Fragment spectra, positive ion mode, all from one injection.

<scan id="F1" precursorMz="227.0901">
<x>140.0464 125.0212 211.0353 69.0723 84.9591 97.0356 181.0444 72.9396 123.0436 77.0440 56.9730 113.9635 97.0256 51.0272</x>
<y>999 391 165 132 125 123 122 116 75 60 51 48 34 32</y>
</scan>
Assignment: Composition C11H15O5+; not identified further. A better scan would help confirm this. Some main peaks are unassigned, so the spectrum may be mixed. It comes off at 16.9 min.

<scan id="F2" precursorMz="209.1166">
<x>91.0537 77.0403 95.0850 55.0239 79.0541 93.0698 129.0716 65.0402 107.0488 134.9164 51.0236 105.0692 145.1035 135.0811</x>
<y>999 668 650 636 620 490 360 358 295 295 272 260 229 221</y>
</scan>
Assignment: Likely formula C12H16O3 ([M+H]+, ion C12H17O3+). Estimated probability 0.71. It comes off at 16.7 min.
Chance of each structure for C12H16O3 [M+H]+: Coronafacic acid, CCC1C=C(C(=O)O)C2CCC(=O)C2C1 36%; O=C1OCC2C(=O)C3CCCCC3CC12 5%; 12-oxadispiro[4.0.46.35]tridecane-11,13-dione, O=C1OC(=O)C2(CCCC2)C12CCCC2 5%; not listed 54%
Fragment ions: m/z 135.0811 C9H11O+ (C3H6O2 lost); m/z 107.0488 C7H7O+; m/z 105.0692 C8H9+; m/z 95.0850 C7H11+; m/z 93.0698 C7H9+; m/z 91.0537 C7H7+; m/z 79.0541 C6H7+; m/z 51.0236 C4H3+

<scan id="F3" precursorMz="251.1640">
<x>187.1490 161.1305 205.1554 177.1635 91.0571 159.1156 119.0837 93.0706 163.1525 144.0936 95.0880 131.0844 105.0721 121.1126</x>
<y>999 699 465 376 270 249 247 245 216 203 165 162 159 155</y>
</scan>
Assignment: Mass differences fit CH2O2 + H2O to 187.1490, C2H2O3 to 177.1635. Small ions: 93.0706 C7H9+. Formula: undetermined. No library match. It comes off at 17.2 min.

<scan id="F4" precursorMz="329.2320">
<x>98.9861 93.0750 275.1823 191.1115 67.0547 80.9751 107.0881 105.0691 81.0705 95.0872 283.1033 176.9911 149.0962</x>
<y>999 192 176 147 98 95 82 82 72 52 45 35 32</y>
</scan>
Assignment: Small ions: 81.0705 C6H9+, 67.0547 C5H7+. Formula: undetermined. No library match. It comes off at 16.8 min.

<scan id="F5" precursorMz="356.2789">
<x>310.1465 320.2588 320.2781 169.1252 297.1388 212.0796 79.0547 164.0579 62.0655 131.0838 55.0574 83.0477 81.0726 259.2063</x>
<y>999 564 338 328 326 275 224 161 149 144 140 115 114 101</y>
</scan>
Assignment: Ion formula probably C20H38NO4+. Some main peaks are unassigned, so the spectrum may be mixed. It comes off at 17.1 min.

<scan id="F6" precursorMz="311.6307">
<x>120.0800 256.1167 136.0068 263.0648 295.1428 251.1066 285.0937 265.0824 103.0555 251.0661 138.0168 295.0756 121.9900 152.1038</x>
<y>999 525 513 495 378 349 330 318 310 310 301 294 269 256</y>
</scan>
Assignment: Formula: undetermined. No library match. It comes off at 16.5 min.

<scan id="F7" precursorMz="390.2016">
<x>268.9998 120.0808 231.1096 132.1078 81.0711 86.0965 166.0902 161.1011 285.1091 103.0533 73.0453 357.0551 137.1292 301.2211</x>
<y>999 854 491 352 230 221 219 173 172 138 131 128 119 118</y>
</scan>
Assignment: Ion formula probably C20H28N3O5+. It comes off at 17.3 min.

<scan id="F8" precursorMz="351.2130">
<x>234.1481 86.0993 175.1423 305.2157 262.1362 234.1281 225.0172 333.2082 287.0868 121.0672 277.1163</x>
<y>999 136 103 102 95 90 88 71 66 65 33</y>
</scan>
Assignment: Ion formula probably C20H31O5+. A better scan would help confirm this. Estimated probability 0.69. It comes off at 17.4 min.
Fragment ions: m/z 333.2082 C20H29O4+ (H2O lost)

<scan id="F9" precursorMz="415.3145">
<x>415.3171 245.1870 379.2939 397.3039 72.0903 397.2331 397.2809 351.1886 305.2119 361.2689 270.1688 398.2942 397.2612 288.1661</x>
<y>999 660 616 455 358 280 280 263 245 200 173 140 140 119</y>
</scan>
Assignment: Mass differences fit H2O to 397.3039, 2 H2O to 379.2939. Formula: undetermined. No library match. It comes off at 16.9 min.

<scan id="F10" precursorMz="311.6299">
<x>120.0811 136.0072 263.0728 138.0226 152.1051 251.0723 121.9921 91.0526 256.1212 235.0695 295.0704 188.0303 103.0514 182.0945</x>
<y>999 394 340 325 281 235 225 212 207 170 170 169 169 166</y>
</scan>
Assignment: Formula: undetermined. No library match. It comes off at 16.6 min.

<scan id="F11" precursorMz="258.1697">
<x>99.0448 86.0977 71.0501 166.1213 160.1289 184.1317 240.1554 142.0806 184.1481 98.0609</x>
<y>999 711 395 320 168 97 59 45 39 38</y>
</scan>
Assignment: Small ions: 99.0448 C5H7O2+, 71.0501 C4H7O+. Formula: undetermined. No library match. It comes off at 17.2 min.

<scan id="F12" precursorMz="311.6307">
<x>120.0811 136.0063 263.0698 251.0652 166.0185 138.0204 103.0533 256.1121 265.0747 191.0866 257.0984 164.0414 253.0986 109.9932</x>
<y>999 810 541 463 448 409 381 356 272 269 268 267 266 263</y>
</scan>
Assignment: Formula: undetermined. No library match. It comes off at 16.6 min.

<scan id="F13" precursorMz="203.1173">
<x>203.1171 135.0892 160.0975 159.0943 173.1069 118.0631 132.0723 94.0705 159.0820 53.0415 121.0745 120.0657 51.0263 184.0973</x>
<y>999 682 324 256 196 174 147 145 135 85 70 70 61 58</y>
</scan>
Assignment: Composition C12H15N2O+; not identified further. A better scan would help confirm this. Some main peaks are unassigned, so the spectrum may be mixed. It comes off at 16.8 min.

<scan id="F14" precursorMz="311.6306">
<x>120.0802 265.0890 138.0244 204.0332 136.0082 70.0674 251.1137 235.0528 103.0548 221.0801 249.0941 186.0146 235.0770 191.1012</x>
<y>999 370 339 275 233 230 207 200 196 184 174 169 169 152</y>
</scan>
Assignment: Small ions: 103.0548 C8H7+. Formula: undetermined. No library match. It comes off at 16.6 min.

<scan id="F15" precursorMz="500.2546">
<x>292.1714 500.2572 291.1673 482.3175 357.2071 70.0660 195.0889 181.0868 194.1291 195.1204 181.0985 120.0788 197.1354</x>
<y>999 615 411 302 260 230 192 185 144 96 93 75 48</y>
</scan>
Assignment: Ion formula probably C26H35N4O6+. The selected precursor is its M+1 isotope peak. Estimated probability 0.59. It comes off at 16.9 min.

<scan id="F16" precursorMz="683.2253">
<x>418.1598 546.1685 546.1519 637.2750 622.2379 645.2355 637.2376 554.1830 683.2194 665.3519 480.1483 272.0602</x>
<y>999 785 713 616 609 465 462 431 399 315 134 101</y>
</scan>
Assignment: Mass differences fit C5H7NO3 to 554.1830, C8H13NO5 to 480.1483. Formula: undetermined. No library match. It comes off at 16.7 min.

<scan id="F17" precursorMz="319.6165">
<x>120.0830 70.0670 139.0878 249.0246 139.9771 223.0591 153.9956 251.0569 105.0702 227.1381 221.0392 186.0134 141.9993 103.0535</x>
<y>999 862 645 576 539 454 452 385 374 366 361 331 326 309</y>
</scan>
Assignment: Small ions: 105.0702 C8H9+. Formula: undetermined. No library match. It comes off at 16.6 min.

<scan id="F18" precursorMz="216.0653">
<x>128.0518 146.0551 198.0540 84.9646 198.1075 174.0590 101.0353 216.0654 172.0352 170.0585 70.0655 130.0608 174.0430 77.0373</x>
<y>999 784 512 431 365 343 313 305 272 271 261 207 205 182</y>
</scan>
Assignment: Ion formula probably C12H10NO3+. Some main peaks are unassigned, so the spectrum may be mixed. It comes off at 16.8 min.

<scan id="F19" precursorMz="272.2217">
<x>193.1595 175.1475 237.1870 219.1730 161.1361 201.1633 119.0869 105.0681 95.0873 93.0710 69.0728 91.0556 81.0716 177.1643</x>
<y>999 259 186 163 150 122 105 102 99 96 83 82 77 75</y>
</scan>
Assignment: Mass differences fit H2O + NH3 to 237.1870. Tentative formulas, best first: C15H30NO3+ 0.47. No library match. It comes off at 17.2 min.

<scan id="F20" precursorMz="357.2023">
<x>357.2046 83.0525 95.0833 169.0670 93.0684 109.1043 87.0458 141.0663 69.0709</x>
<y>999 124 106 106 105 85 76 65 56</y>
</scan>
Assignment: Ion formula probably C20H30NaO4+. It comes off at 16.9 min.

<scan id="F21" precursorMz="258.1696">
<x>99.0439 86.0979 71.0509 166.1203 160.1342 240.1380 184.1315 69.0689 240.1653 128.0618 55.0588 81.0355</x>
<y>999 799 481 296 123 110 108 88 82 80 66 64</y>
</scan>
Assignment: Small ions: 160.1342 C8H18NO2+, 69.0689 C5H9+. Formula: undetermined. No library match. It comes off at 17.3 min.

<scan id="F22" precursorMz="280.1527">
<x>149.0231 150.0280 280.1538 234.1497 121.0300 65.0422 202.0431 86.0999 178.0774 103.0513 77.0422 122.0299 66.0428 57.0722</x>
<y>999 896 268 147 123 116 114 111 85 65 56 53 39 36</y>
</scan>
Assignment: Ion formula probably C15H22NO4+. A better scan would help confirm this. It comes off at 17.2 min.

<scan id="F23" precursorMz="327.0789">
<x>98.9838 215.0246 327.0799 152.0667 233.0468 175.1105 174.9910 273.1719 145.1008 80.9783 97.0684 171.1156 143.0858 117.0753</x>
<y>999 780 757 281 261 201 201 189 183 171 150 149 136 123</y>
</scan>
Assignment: Small ions: 145.1008 C11H13+, 143.0858 C11H11+. Formula: undetermined. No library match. It comes off at 17.3 min.

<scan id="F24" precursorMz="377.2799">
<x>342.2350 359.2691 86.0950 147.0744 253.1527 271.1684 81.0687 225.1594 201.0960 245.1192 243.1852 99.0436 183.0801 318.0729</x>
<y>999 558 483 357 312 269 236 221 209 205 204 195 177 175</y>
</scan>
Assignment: Ion formula probably C22H37N2O3+. It comes off at 17.3 min.

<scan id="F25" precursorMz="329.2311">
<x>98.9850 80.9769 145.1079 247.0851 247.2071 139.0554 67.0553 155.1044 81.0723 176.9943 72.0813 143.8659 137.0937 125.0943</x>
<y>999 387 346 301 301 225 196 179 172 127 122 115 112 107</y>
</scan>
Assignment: Ion formula probably C18H33O5+. The call may need more than this one scan. Some main peaks are unassigned, so the spectrum may be mixed. It comes off at 16.9 min.

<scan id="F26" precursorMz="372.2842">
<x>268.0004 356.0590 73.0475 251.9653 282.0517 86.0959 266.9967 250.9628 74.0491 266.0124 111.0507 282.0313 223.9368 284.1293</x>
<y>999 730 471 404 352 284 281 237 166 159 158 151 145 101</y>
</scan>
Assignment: Ion formula probably C19H38N3O4+. Some main peaks are unassigned, so the spectrum may be mixed. It comes off at 17.4 min.

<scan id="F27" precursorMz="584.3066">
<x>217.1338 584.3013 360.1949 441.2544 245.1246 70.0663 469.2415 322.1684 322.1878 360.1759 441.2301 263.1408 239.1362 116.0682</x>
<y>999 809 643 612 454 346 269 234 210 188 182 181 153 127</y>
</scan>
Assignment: Small ions: 70.0663 C4H8N+. Possible markers: 70.0663 (proline immonium). Formula: undetermined. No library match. It comes off at 17.1 min.

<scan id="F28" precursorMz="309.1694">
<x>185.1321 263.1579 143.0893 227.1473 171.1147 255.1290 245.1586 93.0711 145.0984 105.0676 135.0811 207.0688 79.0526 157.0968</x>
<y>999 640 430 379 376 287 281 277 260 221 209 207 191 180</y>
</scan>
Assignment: Composition C17H25O5+; not identified further. Some main peaks are unassigned, so the spectrum may be mixed. It comes off at 16.6 min.

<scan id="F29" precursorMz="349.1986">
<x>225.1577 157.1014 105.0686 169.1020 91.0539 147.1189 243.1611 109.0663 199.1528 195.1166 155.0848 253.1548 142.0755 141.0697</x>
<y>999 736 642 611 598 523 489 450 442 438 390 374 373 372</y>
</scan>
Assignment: Small ions: 169.1020 C13H13+, 157.1014 C12H13+, 141.0697 C11H9+, 91.0539 C7H7+. Possible markers: 91.0539 (benzyl or tropylium). Formula: undetermined. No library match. It comes off at 16.7 min.

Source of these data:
Source given for the study: vinegar
Instrument: Agilent 5977B,  TripleTOF5600
Material: commercial vinegar
Project: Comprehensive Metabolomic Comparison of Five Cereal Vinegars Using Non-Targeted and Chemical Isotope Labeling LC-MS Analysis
